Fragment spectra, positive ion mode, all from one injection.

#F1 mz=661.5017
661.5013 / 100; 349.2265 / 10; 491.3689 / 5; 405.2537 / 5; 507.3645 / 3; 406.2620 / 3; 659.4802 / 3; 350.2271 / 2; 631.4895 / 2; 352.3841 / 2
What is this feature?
Precursor loses CH2O to 631.4895. tR 7.6 min.

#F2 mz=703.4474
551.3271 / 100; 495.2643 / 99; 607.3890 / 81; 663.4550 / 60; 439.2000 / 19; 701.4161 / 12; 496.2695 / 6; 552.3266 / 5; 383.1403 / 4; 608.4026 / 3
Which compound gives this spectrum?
Best ion formula, uncertain: C42H65NaO5P+. Estimated probability 0.87. tR 8.4 min.
Peak assignments: 439.2000 = C24H33NaO4P+ | 495.2643 = C28H41NaO4P+ | 607.3890 = C36H57NaO4P+ (loss of C6H8O) | 663.4550 = C42H64O4P+ (loss of HNaO)

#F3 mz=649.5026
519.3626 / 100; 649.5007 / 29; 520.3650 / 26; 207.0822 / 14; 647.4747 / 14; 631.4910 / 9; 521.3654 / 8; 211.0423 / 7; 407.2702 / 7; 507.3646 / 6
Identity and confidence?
Tentative formulas, best first: C34H69N2O9+, score 0.36. tR 7.6 min.

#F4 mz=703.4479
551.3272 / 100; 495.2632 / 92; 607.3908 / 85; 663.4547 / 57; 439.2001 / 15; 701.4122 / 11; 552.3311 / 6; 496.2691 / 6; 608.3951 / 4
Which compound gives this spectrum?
Best ion formula, uncertain: C42H65NaO5P+. Estimated probability 0.87. tR 8.5 min.
Peak assignments: 439.2001 = C24H33NaO4P+ | 495.2632 = C28H41NaO4P+ | 607.3908 = C38H56O4P+ (loss of C4H9NaO) | 663.4547 = C42H64O4P+ (loss of HNaO)

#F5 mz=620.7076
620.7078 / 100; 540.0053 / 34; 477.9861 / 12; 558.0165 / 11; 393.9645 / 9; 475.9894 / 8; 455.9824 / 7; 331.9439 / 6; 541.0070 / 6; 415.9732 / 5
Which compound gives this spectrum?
Reads as inorganic or metal-containing ion. Estimated probability 0.80. tR 8.9 min.

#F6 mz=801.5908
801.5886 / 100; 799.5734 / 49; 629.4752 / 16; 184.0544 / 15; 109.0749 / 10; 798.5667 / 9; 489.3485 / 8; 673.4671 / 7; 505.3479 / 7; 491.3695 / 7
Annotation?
No annotation. tR 7.5 min.

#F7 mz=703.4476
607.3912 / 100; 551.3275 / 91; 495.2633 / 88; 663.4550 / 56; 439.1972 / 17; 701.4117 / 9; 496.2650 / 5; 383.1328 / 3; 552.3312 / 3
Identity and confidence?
Best ion formula, uncertain: C42H65NaO5P+. Estimated probability 0.87. tR 8.4 min.
Peak assignments: 495.2633 = C28H41NaO4P+ | 607.3912 = C38H56O4P+ (loss of C4H9NaO) | 663.4550 = C42H64O4P+ (loss of HNaO)

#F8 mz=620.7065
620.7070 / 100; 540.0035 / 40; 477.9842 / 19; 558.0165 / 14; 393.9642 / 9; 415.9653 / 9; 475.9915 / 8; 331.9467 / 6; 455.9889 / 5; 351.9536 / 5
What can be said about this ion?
Reads as inorganic or metal-containing ion. Estimated probability 0.80. tR 8.9 min.

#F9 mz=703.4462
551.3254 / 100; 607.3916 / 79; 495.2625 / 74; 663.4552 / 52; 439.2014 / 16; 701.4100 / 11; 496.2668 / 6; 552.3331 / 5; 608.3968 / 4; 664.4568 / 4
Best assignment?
Best ion formula, uncertain: C42H65NaO5P+. Estimated probability 0.87. tR 8.4 min.
Peak assignments: 439.2014 = C24H33NaO4P+ | 495.2625 = C28H41NaO4P+ | 551.3254 = C32H49NaO4P+ | 607.3916 = C38H56O4P+ (loss of C4H9NaO) | 663.4552 = C42H64O4P+ (loss of HNaO)

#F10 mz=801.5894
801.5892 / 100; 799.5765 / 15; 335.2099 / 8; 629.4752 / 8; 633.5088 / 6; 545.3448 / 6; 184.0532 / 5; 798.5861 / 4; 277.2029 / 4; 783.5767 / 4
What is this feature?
Precursor loses H2O to 783.5767. tR 7.7 min.

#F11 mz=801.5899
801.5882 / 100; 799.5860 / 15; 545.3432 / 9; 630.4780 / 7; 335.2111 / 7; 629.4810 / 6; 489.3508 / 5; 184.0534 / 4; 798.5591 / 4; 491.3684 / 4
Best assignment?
No annotation. tR 7.7 min.

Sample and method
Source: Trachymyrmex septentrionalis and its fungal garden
Acquired on: impact HD
Extract: dichloromethane:methanol 2:1
Material: fungus garden
Chamber: top
Latitude and longitude as deposited: 39.71 N, 74.56 W
Project: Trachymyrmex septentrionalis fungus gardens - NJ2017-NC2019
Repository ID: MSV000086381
